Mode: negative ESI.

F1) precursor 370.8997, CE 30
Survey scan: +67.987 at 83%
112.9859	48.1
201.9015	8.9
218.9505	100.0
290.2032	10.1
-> Reads as inorganic or metal-containing ion. tR 1.0 min.

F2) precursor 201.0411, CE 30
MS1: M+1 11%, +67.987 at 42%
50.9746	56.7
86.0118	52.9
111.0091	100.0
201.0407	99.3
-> Ion formula probably C8H9O6-. tR 0.9 min.

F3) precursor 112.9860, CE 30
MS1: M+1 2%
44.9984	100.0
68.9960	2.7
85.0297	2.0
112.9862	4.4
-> Ion formula probably C2F3O2-. Some main peaks are unassigned, so the spectrum may be mixed. tR 0.8 min.

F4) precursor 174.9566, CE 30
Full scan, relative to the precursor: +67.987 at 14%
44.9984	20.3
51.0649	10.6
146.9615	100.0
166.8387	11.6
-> Precursor loses CO to 146.9615. Ion formula probably CH5O6P2-. A better scan would help confirm this. tR 0.9 min.
Structure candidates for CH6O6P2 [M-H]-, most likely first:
- Medronic acid, O=P(O)(O)CP(=O)(O)O, p=32%
- none of these, p=68%

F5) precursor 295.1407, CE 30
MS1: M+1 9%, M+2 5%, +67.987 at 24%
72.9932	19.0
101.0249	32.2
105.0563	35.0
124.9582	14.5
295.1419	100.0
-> Ion formula probably C12H23O8-. tR 0.9 min.

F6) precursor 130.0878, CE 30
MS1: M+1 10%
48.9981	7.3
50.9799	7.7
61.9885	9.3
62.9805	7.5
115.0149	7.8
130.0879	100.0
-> The ion is C6H12NO2-. tR 0.9 min.

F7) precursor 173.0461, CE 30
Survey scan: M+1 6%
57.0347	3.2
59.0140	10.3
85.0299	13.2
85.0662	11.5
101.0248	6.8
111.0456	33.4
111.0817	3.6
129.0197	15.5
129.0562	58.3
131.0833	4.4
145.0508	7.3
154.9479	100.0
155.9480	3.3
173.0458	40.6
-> Precursor loses CO2 to 129.0562. Main product ions: 129.0562 C6H9O3-, 129.0197 C5H5O4-, 111.0456 C6H7O2-, 85.0662 C5H9O-, 85.0299 C4H5O2-, 59.0140 C2H3O2-. Likely formula C7H10O5 ([M-H]-, ion C7H9O5-). tR 0.9 min.
Structure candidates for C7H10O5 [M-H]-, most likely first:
- 2-Oxoheptanedioic acid, O=C(O)CCCCC(=O)C(=O)O, p=30%
- C=C(C(=O)O)C(O)CCC(=O)O (in silico), p=5%
- 2-(2-oxoethyl)pentanedioic acid, O=CCC(CCC(=O)O)C(=O)O, p=4%
- O=C(O)CCC1OC(=O)CC1O (in silico), p=3%
- none of these, p=58%

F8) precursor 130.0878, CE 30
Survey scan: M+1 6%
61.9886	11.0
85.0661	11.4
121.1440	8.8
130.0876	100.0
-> Precursor loses CH3NO to 85.0661. The ion is C6H12NO2-. tR 1.0 min.

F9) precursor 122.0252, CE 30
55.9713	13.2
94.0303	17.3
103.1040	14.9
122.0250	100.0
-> Precursor loses CO to 94.0303. Likely formula C6H5NO2 ([M-H]-, ion C6H4NO2-). tR 1.0 min.

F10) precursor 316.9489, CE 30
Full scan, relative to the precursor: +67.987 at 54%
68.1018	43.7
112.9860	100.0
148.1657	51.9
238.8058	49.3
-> Likely salt cluster ion: C5H5O10Na4-. A better scan would help confirm this. tR 1.0 min.

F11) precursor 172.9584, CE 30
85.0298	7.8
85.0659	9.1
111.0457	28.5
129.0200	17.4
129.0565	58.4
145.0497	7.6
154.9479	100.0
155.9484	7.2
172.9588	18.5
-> Precursor loses H2O to 154.9479. The spectrum may be mixed. tR 0.9 min.

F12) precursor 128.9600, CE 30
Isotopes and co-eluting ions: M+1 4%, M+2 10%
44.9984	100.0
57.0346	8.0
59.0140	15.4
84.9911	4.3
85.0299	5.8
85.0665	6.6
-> Likely salt cluster ion: C2H2O4K-. tR 1.0 min.

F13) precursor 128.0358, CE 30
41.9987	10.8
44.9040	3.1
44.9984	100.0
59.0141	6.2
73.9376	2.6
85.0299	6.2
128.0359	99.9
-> Likely formula C5H7NO3 ([M-H]-, ion C5H6NO3-). tR 1.0 min.
Structure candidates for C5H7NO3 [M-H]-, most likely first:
- dimethadione, CC1(C)OC(=O)N=C1O, p=34%
- Pyroglutamic acid, O=C1CCC(C(=O)O)N1, p=3%
- none of these, p=63%

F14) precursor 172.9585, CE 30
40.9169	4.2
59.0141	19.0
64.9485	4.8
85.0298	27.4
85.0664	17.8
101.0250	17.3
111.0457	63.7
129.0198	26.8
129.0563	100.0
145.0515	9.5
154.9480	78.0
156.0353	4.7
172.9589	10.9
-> Precursor loses H2O to 154.9480. The ion is C2H5O5S2-. Another ion of the same compound would help confirm this. Some main peaks are unassigned, so the spectrum may be mixed. The spectrum may be mixed. tR 1.0 min.

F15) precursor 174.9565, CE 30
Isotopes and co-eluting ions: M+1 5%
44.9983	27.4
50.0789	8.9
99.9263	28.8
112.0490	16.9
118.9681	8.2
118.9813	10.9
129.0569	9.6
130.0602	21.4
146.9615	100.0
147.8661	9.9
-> Precursor loses CO to 146.9615. Ion formula probably CH5O6P2-. A better scan would help confirm this. tR 0.8 min.
Structure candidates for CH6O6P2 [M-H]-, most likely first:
- Medronic acid, O=P(O)(O)CP(=O)(O)O, p=32%
- none of these, p=68%

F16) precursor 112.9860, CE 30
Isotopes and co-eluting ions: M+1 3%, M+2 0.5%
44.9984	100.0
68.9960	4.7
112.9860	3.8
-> Ion formula probably C2F3O2-. Some main peaks are unassigned, so the spectrum may be mixed. tR 1.0 min.

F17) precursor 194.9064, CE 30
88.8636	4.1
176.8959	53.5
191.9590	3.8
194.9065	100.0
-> Reads as inorganic or metal-containing ion. A better scan would help confirm this. tR 0.9 min.

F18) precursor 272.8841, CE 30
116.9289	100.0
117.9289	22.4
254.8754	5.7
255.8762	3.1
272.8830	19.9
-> Reads as inorganic or metal-containing ion. A better scan would help confirm this. tR 1.0 min.

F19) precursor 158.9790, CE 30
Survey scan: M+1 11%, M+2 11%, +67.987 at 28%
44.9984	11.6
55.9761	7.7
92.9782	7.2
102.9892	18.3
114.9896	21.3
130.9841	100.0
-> Likely magnesium adduct ion: MgC3H3O6-. tR 0.9 min.

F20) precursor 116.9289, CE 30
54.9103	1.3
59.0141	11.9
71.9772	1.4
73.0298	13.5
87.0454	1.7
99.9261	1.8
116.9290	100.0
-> Unknown. tR 0.8 min.

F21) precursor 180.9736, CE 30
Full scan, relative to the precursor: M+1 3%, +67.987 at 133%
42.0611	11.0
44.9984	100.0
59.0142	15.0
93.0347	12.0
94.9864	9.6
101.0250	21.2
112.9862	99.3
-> [M-H+HCOONa]- of C2HF3O2, probably Trifluoroacetic acid, O=C(O)C(F)(F)F. Likely class: Carboxylic acids and derivatives. Another ion of the same compound would help confirm this. tR 1.0 min.

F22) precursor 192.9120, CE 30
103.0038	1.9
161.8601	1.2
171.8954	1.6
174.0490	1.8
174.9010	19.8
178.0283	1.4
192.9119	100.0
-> Reads as inorganic or metal-containing ion. A better scan would help confirm this. tR 1.0 min.

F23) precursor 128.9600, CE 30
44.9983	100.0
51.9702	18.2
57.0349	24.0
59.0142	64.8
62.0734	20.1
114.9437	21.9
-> Likely salt cluster ion: C2H2O4K-. The spectrum may be mixed. tR 1.0 min.

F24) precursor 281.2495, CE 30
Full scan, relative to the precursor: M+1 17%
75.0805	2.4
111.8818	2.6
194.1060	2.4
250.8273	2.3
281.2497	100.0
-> The ion is C18H33O2-. tR 1.0 min.

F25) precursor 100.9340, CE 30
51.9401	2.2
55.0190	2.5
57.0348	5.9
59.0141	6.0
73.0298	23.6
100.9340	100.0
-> No annotation. tR 0.9 min.

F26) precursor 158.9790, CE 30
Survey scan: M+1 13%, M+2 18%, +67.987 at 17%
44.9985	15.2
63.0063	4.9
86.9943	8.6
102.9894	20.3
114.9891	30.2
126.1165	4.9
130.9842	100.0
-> Likely magnesium adduct ion: MgC3H3O6-. tR 1.0 min.

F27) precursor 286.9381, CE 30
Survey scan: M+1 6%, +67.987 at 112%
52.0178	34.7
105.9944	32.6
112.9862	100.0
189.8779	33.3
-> Reads as inorganic or metal-containing ion. A better scan would help confirm this. tR 1.0 min.

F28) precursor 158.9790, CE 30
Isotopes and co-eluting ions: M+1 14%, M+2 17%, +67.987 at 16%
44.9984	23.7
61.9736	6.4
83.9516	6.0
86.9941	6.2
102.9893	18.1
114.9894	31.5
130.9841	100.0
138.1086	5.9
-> Likely magnesium adduct ion: MgC3H3O6-. tR 1.0 min.

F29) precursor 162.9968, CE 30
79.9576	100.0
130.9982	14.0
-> Reads as multiply charged ion. Another ion of the same compound would help confirm this. The spectrum may be mixed. tR 0.9 min.

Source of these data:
Mass spectrometer: Thermo Orbitrap Exploris 120
Study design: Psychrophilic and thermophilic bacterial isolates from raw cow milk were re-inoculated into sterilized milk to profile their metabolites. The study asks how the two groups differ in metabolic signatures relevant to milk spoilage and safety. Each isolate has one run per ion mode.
Sample metadata: treatment: thermophilic isolate inoculated, 55 C for 48 hours; strain: isolate FR1; material: sterilized milk culture; group: thermophile; method: negative ion mode
Study: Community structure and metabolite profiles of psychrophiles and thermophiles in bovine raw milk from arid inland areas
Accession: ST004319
